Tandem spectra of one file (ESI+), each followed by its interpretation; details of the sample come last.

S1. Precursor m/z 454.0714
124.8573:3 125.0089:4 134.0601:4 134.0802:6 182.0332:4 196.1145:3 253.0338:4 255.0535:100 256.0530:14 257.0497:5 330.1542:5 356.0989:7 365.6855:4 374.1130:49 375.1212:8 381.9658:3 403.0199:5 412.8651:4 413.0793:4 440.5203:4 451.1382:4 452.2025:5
Losses from the precursor: SO3 to 374.1130. Low-mass fragments fit 134.0802 C5H12NO3+. Observed at 122 s.

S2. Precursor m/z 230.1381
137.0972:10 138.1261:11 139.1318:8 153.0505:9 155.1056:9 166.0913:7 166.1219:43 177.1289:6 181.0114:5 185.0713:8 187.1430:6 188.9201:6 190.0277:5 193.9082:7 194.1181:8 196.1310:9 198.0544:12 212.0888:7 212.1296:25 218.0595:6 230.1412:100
Losses from the precursor: CH2O2 + H2O to 166.1219, C2H5NO2 to 155.1056. Observed at 137 s.

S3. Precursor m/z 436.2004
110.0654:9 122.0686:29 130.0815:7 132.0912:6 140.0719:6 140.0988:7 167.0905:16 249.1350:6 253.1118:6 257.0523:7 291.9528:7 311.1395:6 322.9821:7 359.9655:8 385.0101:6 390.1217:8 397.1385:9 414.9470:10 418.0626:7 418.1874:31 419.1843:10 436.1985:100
Losses from the precursor: H2O to 418.1874. Observed at 146 s.

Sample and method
Organism: Homo sapiens
MS platform: maXis impact HD
Method: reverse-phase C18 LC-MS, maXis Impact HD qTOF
Extract: 90% ethanol-water
Material: stool (fecal swab)
Project: American Gut Phase 1 - Metabolomics
Tags: human, stool, fecal, metabolome
MassIVE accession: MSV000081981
